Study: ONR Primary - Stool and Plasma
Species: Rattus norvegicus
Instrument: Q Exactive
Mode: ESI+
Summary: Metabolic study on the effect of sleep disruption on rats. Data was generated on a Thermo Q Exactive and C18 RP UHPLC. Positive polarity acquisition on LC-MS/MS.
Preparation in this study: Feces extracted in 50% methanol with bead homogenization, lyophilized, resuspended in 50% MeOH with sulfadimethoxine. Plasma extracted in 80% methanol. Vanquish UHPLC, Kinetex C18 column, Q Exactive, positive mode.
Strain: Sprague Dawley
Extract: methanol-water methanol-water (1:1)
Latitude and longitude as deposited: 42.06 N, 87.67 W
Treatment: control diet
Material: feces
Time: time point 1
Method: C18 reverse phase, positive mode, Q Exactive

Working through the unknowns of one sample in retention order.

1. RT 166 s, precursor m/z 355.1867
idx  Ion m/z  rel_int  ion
1  337.1757  999  C17H25N2O5+ (loss of H2O)
2  206.0811  965  C11H12NO3+ (loss of C6H15NO3)
3  178.0862  903  C10H12NO2+ (loss of C7H15NO4)
4  224.0917  834  C11H14NO4+ (loss of C6H13NO2)
5  84.0813  331  C5H10N+
6  86.0970  258  C5H12N+
7  70.0658  204  C4H8N+
8  150.0913  154  C9H12NO+
9  196.0967  103  C10H14NO3+ (loss of C7H13NO3)
10  261.1244  103  C14H17N2O3+ (loss of C3H10O3)
11  72.0815  96  C4H10N+
12  116.0710  87  C5H10NO2+
13  338.1791  79
14  130.0863  68  C6H12NO2+
15  120.0812  61  C8H10N+
16  122.0965  59  C8H12N+
17  160.0761  58  C10H10NO+ (loss of C7H17NO5)
18  225.0957  54
19  243.1129  52  C14H15N2O2+ (loss of C3H12O4)
20  233.1286  48  C13H17N2O2+ (loss of C4H10O4)
21  207.0843  48
22  161.0599  45  C10H9O2+ (loss of C7H18N2O4)
23  179.0906  41
24  112.1123  40  C7H14N+
25  138.0918  40
26  84.0451  37
27  296.1372  36
28  110.0717  36
Annotation?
Best ion formula, uncertain: C17H27N2O6+. Estimated probability 0.54.

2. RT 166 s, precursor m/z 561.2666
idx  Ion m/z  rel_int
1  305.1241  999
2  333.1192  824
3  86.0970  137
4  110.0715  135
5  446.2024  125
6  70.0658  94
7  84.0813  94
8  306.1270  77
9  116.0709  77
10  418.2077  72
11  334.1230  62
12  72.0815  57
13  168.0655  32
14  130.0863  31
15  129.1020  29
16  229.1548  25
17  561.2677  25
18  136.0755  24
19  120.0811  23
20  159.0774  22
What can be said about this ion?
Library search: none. No confident formula. By mass alone: 116.0709 C5H10NO2+, 110.0715 C5H8N3+, 86.0970 C5H12N+, 84.0813 C5H10N+, 72.0815 C4H10N+, 70.0658 C4H8N+.

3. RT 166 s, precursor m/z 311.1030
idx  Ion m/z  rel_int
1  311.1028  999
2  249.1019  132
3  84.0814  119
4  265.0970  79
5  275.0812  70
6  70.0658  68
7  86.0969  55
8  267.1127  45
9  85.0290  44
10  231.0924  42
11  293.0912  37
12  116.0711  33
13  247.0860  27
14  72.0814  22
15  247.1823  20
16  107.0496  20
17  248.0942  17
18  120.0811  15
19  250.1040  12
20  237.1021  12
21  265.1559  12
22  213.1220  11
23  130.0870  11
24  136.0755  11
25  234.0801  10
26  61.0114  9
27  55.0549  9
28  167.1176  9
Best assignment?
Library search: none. Tentative formulas, best first: C17H15N2O4+ 0.86. Top candidate: [M+H]+ of C17H14N2O4. If C17H15N2O4+: fragment formulas: 275.0812 C17H11N2O2+, 267.1127 C16H15N2O2+, 265.0970 C16H13N2O2+, 249.1019 C16H13N2O+, 247.0860 C16H11N2O+, 237.1021 C15H13N2O+, 231.0924 C16H11N2+, 136.0755 C8H10NO+, 120.0811 C8H10N+, 107.0496 C7H7O+, 85.0290 C4H5O2+, 70.0658 C4H8N+, 55.0549 C4H7+.

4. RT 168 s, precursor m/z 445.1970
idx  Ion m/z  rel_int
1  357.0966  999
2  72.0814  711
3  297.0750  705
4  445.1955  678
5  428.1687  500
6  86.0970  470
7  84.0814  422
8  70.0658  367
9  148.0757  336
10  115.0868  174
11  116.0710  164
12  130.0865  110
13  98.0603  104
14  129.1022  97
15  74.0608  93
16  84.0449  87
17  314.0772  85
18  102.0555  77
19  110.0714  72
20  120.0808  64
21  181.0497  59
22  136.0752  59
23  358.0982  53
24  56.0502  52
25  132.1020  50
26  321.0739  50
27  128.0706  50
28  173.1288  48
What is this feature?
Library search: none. Tentative formulas, best first: C23H29N2O7+ 0.88. If C23H29N2O7+: assigned ions: 357.0966 C19H17O7+, 297.0750 C17H13O5+, 181.0497 C9H9O4+, 173.1288 C8H17N2O2+, 148.0757 C9H10NO+, 136.0752 C8H10NO+, 132.1020 C6H14NO2+, 130.0865 C6H12NO2+, 129.1022 C6H13N2O+, 128.0706 C6H10NO2+, 120.0808 C8H10N+, 116.0710 C5H10NO2+, 115.0868 C5H11N2O+, 102.0555 C4H8NO2+, 98.0603 C5H8NO+, 86.0970 C5H12N+, 84.0814 C5H10N+, 84.0449 C4H6NO+, 74.0608 C3H8NO+, 72.0814 C4H10N+, 70.0658 C4H8N+, 56.0502 C3H6N+.

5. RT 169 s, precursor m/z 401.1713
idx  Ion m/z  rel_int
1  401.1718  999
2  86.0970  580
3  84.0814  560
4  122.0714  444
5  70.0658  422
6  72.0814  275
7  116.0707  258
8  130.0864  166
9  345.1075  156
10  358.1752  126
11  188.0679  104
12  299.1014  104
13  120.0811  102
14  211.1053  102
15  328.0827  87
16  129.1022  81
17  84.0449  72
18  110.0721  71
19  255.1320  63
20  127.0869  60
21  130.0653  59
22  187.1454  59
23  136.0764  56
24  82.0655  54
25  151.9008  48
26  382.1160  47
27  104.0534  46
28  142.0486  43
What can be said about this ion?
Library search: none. No confident formula. By mass alone: 136.0764 C8H10NO+, 130.0864 C6H12NO2+, 130.0653 C9H8N+, 127.0869 C6H11N2O+, 122.0714 C6H8N3+, 120.0811 C8H10N+, 116.0707 C5H10NO2+, 86.0970 C5H12N+, 84.0814 C5H10N+, 84.0449 C4H6NO+, 82.0655 C5H8N+, 72.0814 C4H10N+, 70.0658 C4H8N+. Commonly read as 120.0811 (phenylalanine immonium), 86.0970 (leucine or isoleucine immonium), 84.0814 (lysine or pipecolate immonium), though other structures fit.

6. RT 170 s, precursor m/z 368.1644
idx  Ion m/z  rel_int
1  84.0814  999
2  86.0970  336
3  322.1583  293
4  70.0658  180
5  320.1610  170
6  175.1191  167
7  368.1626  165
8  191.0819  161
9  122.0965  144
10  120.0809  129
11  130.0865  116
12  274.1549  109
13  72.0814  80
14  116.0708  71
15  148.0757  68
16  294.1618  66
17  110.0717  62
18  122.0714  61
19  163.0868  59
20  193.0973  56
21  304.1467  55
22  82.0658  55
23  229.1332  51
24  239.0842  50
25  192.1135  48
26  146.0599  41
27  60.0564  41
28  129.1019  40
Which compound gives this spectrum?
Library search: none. Tentative formulas, best first: C17H26N3O4S+ 0.28. Neutral losses: CH4S to 320.1610. By mass alone: 130.0865 C6H12NO2+, 122.0965 C8H12N+, 122.0714 C6H8N3+, 120.0809 C8H10N+, 116.0708 C5H10NO2+, 110.0717 C5H8N3+, 86.0970 C5H12N+, 84.0814 C5H10N+, 82.0658 C5H8N+, 72.0814 C4H10N+, 70.0658 C4H8N+. Commonly read as 86.0970 (leucine or isoleucine immonium), 84.0814 (lysine or pipecolate immonium), 70.0658 (proline immonium), though other structures fit.

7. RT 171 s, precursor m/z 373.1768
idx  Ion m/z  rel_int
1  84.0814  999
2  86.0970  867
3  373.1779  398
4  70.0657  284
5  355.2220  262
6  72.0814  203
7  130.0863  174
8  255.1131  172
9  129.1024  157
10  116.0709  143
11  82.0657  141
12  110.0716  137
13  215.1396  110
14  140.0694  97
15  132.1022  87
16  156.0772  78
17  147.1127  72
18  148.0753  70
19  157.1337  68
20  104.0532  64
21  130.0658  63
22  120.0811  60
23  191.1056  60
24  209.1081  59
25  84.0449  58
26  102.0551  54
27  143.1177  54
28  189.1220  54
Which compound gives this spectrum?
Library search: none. No confident formula. By mass alone: 157.1337 C8H17N2O+, 156.0772 C6H10N3O2+, 147.1127 C6H15N2O2+, 132.1022 C6H14NO2+, 130.0863 C6H12NO2+, 130.0658 C9H8N+, 129.1024 C6H13N2O+, 120.0811 C8H10N+, 116.0709 C5H10NO2+, 110.0716 C5H8N3+, 102.0551 C4H8NO2+, 86.0970 C5H12N+, 84.0814 C5H10N+, 84.0449 C4H6NO+, 82.0657 C5H8N+, 72.0814 C4H10N+, 70.0657 C4H8N+. Commonly read as 86.0970 (leucine or isoleucine immonium), 84.0814 (lysine or pipecolate immonium), 70.0657 (proline immonium), though other structures fit.

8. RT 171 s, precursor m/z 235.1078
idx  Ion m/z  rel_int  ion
1  235.1076  999  C12H15N2O3+ (precursor)
2  217.0972  744  C12H13N2O2+ (loss of H2O)
3  191.0815  575  C10H11N2O2+ (loss of C2H4O)
4  189.1022  145  C11H13N2O+ (loss of CH2O2)
5  147.0916  138  C9H11N2+ (loss of C3H4O3)
6  161.1072  40  C10H13N2+ (loss of C2H2O3)
7  218.1004  38
8  192.0848  28
9  173.0713  27
10  84.0813  19
Best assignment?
[M+H]+ of C12H14N2O3; best candidate, uncertain: 4-(2-hydroxyethyl)-6,7-dimethyl-1H-quinoxaline-2,3-dione, Cc1cc2[nH]c(=O)c(=O)n(CCO)c2cc1C. Estimated probability 0.56.
Candidates for C12H14N2O3 [M+H]+, with the chance of each: 4-(2-hydroxyethyl)-6,7-dimethyl-1H-quinoxaline-2,3-dione, Cc1cc2[nH]c(=O)c(=O)n(CCO)c2cc1C (56%) | not listed (44%)

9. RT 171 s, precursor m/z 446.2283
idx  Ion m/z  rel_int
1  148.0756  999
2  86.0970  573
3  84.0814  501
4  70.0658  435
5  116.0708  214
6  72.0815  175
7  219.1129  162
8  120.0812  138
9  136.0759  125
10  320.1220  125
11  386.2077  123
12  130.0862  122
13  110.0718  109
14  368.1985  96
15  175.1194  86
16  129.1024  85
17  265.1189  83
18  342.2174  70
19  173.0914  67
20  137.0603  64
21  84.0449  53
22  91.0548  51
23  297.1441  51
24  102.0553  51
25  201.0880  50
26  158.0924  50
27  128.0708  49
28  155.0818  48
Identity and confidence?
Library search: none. Tentative formulas, best first: C23H32N3O6+ 0.49. Neutral losses: C2H4O2 to 386.2077. By mass alone: 137.0603 C8H9O2+, 136.0759 C8H10NO+, 129.1024 C6H13N2O+, 120.0812 C8H10N+, 116.0708 C5H10NO2+, 102.0553 C4H8NO2+, 91.0548 C7H7+, 86.0970 C5H12N+, 84.0814 C5H10N+, 84.0449 C4H6NO+, 72.0815 C4H10N+, 70.0658 C4H8N+. Commonly read as 86.0970 (leucine or isoleucine immonium), 84.0814 (lysine or pipecolate immonium), 70.0658 (proline immonium), though other structures fit.

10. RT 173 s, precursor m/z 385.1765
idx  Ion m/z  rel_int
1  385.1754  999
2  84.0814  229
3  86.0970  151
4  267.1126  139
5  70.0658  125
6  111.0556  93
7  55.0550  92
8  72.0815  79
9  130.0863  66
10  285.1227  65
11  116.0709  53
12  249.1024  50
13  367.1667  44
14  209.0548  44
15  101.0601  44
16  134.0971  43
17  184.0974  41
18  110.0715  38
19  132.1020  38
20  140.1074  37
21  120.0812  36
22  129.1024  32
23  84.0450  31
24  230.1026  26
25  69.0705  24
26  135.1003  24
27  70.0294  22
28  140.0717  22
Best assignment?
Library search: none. Tentative formulas, best first: C21H25N2O5+ 0.38. Neutral losses: H2O to 367.1667. By mass alone: 140.1074 C8H14NO+, 134.0971 C9H12N+, 132.1020 C6H14NO2+, 130.0863 C6H12NO2+, 129.1024 C6H13N2O+, 120.0812 C8H10N+, 116.0709 C5H10NO2+, 111.0556 C5H7N2O+, 110.0715 C5H8N3+, 101.0601 C5H9O2+, 86.0970 C5H12N+, 84.0814 C5H10N+, 84.0450 C4H6NO+, 72.0815 C4H10N+, 70.0658 C4H8N+, 70.0294 C3H4NO+, 69.0705 C5H9+, 55.0550 C4H7+. Commonly read as 120.0812 (phenylalanine immonium), 110.0715 (histidine immonium), 86.0970 (leucine or isoleucine immonium), though other structures fit.

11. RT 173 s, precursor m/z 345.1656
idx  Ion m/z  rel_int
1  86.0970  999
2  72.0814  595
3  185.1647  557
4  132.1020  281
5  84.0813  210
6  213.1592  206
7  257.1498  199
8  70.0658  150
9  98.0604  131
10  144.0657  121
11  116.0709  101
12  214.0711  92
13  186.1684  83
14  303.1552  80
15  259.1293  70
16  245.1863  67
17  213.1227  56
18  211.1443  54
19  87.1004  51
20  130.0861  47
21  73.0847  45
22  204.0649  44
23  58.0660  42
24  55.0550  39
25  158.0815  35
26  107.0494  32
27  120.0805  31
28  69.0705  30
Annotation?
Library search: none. Tentative formulas, best first: C15H25N2O7+ 0.55. Top candidate: [M+H]+ of C15H24N2O7. If C15H25N2O7+: peaks explained: 303.1552 C13H23N2O6+, 259.1293 C11H19N2O5+, 257.1498 C12H21N2O4+, 245.1863 C12H25N2O3+, 214.0711 C9H12NO5+, 213.1592 C11H21N2O2+, 211.1443 C11H19N2O2+, 185.1647 C10H21N2O+, 144.0657 C6H10NO3+, 132.1020 C6H14NO2+, 130.0861 C6H12NO2+, 116.0709 C5H10NO2+, 98.0604 C5H8NO+, 86.0970 C5H12N+, 84.0813 C5H10N+, 72.0814 C4H10N+, 70.0658 C4H8N+, 58.0660 C3H8N+.

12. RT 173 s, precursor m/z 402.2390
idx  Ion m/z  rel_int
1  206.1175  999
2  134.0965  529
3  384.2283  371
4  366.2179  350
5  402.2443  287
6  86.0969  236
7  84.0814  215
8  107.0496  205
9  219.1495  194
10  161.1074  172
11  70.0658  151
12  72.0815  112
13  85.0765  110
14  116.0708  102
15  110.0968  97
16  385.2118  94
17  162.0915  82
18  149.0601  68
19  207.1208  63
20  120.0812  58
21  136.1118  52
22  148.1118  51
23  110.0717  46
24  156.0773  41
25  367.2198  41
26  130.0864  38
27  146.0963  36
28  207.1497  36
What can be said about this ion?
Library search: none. Tentative formulas, best first: C22H32N3O4+ 0.73. Top candidate: [M+H]+ of C22H31N3O4. If C22H32N3O4+: fragment formulas: 385.2118 C22H29N2O4+, 384.2283 C22H30N3O3+, 366.2179 C22H28N3O2+, 219.1495 C13H19N2O+, 206.1175 C12H16NO2+, 162.0915 C10H12NO+, 161.1074 C10H13N2+, 156.0773 C6H10N3O2+, 149.0601 C9H9O2+, 148.1118 C10H14N+, 136.1118 C9H14N+, 134.0965 C9H12N+, 120.0812 C8H10N+, 116.0708 C5H10NO2+, 110.0968 C7H12N+, 110.0717 C5H8N3+, 107.0496 C7H7O+, 86.0969 C5H12N+, 85.0765 C4H9N2+, 84.0814 C5H10N+, 72.0815 C4H10N+, 70.0658 C4H8N+. Neutral losses: 2 H2O to 366.2179.

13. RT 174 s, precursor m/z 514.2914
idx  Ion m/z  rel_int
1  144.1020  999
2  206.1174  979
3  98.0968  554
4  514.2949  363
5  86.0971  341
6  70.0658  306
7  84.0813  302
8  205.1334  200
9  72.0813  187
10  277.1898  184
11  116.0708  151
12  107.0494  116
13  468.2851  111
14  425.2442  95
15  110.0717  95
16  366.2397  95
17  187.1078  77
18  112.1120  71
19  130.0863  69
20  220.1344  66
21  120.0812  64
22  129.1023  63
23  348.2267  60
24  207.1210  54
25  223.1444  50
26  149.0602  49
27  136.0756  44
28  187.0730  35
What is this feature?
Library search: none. Tentative formulas, best first: C28H40N3O6+ 0.29. By mass alone: 144.1020 C7H14NO2+, 130.0863 C6H12NO2+, 129.1023 C6H13N2O+, 120.0812 C8H10N+, 116.0708 C5H10NO2+, 112.1120 C7H14N+, 110.0717 C5H8N3+, 107.0494 C7H7O+, 98.0968 C6H12N+, 86.0971 C5H12N+, 84.0813 C5H10N+, 72.0813 C4H10N+, 70.0658 C4H8N+. Commonly read as 86.0971 (leucine or isoleucine immonium), 84.0813 (lysine or pipecolate immonium), 70.0658 (proline immonium), though other structures fit.

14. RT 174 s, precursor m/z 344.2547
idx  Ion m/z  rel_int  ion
1  86.0970  999  C5H12N+
2  185.1649  532  C10H21N2O+ (loss of C7H13NO3)
3  72.0814  465  C4H10N+
4  213.1595  225  C11H21N2O2+ (loss of C6H13NO2)
5  84.0813  219  C5H10N+
6  70.0658  164  C4H8N+
7  132.1021  97  C6H14NO2+
8  257.1501  81  C12H21N2O4+ (loss of C5H13N)
9  245.1863  78  C12H25N2O3+ (loss of C5H9NO)
10  128.1071  72  C7H14NO+
11  144.0653  53  C6H10NO3+
12  327.0977  52
13  130.0859  50  C6H12NO2+
14  116.0709  47  C5H10NO2+
15  147.1131  42  C6H15N2O2+ (loss of C11H19NO2)
16  98.0605  40
17  55.0550  39
18  133.0322  39
19  199.1811  35
20  157.1337  34
21  87.1000  30
22  56.0504  29
23  204.0656  29
24  120.0811  28
25  186.1680  27
26  136.0752  26
27  104.0529  26
28  211.1449  25
Annotation?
Tentatively Val-Leu-Ile, CCC(C)C(NC(=O)C(CC(C)C)NC(=O)C(N)C(C)C)C(=O)O or a related isomer (C17H33N3O4, [M+H]+). Likely class: Polypeptides. Estimated probability 0.51.
Candidates for C17H33N3O4 [M+H]+, with the chance of each: Val-Ile-Ile, CCC(C)C(NC(=O)C(NC(=O)C(N)C(C)C)C(C)CC)C(=O)O (6%) | Val-Ile-Leu, CCC(C)C(NC(=O)C(N)C(C)C)C(=O)NC(CC(C)C)C(=O)O (4%) | Val-Leu-Ile, CCC(C)C(NC(=O)C(CC(C)C)NC(=O)C(N)C(C)C)C(=O)O (3%) | not listed (87%)

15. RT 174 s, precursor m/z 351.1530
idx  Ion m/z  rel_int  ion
1  238.0684  999  C9H13NNaO5+ (loss of C6H11NO)
2  351.1521  703  C15H24N2NaO6+ (precursor)
3  86.0969  130  C5H12N+
4  194.0424  116  C7H9NNaO4+ (loss of C8H15NO2)
5  84.0813  101  C5H10N+
6  70.0659  65  C4H8N+
7  157.1339  54  C8H17N2O+ (loss of C7H7NaO5)
8  72.0814  38
9  239.0724  31
10  307.1259  30
11  130.0861  29
12  192.0630  29
13  120.0812  26
Identity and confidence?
Ion C15H24N2NaO6+, likely [M+Na]+ of C15H24N2O6; structure open. Likely class: Carboxylic acids and derivatives. Another ion of the same compound would help confirm this. Estimated probability 0.82.

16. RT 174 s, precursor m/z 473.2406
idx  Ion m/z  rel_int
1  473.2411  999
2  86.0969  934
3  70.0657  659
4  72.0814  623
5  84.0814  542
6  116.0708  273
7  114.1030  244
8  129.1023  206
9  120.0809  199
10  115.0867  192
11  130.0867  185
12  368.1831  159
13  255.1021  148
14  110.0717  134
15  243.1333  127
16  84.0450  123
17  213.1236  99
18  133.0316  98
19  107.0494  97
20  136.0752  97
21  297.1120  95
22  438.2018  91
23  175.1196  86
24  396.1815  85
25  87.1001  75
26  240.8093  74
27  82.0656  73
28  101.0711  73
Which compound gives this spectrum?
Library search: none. No confident formula. By mass alone: 130.0867 C6H12NO2+, 129.1023 C6H13N2O+, 120.0809 C8H10N+, 116.0708 C5H10NO2+, 115.0867 C5H11N2O+, 114.1030 C5H12N3+, 110.0717 C5H8N3+, 107.0494 C7H7O+, 101.0711 C4H9N2O+, 86.0969 C5H12N+, 84.0814 C5H10N+, 84.0450 C4H6NO+, 82.0656 C5H8N+, 72.0814 C4H10N+, 70.0657 C4H8N+. Commonly read as 120.0809 (phenylalanine immonium), 86.0969 (leucine or isoleucine immonium), 84.0814 (lysine or pipecolate immonium), though other structures fit.

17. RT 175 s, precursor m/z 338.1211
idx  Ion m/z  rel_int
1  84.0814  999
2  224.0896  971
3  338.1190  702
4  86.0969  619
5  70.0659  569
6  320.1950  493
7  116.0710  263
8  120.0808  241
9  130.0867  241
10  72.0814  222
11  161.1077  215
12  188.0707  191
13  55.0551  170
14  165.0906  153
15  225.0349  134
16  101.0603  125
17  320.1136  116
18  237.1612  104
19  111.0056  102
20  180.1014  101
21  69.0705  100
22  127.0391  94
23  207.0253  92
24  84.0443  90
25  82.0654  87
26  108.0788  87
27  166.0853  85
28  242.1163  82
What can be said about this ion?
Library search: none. Tentative formulas, best first: C14H21NNaO7+ 0.42. By mass alone: 161.1077 C10H13N2+, 130.0867 C6H12NO2+, 127.0391 C6H7O3+, 120.0808 C8H10N+, 116.0710 C5H10NO2+, 101.0603 C5H9O2+, 86.0969 C5H12N+, 84.0814 C5H10N+, 84.0443 C4H6NO+, 82.0654 C5H8N+, 72.0814 C4H10N+, 70.0659 C4H8N+, 69.0705 C5H9+. Commonly read as 120.0808 (phenylalanine immonium), 86.0969 (leucine or isoleucine immonium), 84.0814 (lysine or pipecolate immonium), though other structures fit.

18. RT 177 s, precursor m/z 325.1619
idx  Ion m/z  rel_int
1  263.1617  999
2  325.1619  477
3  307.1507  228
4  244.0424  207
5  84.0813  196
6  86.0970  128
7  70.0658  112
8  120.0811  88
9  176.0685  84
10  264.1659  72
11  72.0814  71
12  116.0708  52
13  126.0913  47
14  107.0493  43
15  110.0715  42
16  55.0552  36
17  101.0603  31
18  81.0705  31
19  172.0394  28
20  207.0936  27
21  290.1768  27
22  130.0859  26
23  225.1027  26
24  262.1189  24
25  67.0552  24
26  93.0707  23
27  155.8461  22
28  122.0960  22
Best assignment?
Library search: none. No confident formula. By mass alone: 120.0811 C8H10N+, 116.0708 C5H10NO2+, 86.0970 C5H12N+, 84.0813 C5H10N+, 72.0814 C4H10N+, 70.0658 C4H8N+. Commonly read as 84.0813 (lysine or pipecolate immonium), though other structures fit.

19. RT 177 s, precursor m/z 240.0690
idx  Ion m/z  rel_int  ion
1  164.0705  999  C9H10NO2+ (loss of C2H4OS)
2  120.0810  426  C8H10N+ (loss of C3H4O3S)
3  131.0162  303  C5H7O2S+ (loss of C6H7NO)
4  212.0739  274  C10H14NO2S+ (loss of CO)
5  240.0687  264  C11H14NO3S+ (precursor)
6  83.0133  148  C4H3O2+ (loss of C7H11NOS)
7  192.0654  124  C10H10NO3+ (loss of CH4S)
8  166.0683  94  C9H12NS+ (loss of C2H2O3)
9  178.0862  72  C10H12NO2+ (loss of CH2OS)
10  110.0603  59  C6H8NO+ (loss of C5H6O2S)
11  94.0656  56  C6H8N+ (loss of C5H6O3S)
12  118.0654  51  C8H8N+ (loss of C3H6O3S)
13  165.0740  47
14  146.0600  45  C9H8NO+ (loss of C2H6O2S)
15  134.0964  44  C9H12N+ (loss of C2H2O3S)
16  103.0217  35
17  101.0060  28
18  136.0756  25
19  82.0657  25
20  91.0547  24
21  93.0702  23
Best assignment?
Best ion formula, uncertain: C11H14NO3S+. Estimated probability 0.58.
Candidates for C11H13NO3S [M+H]+, with the chance of each: CSCCC1C(=O)OCc2ccc(C=O)n21 (10%) | not listed (90%)
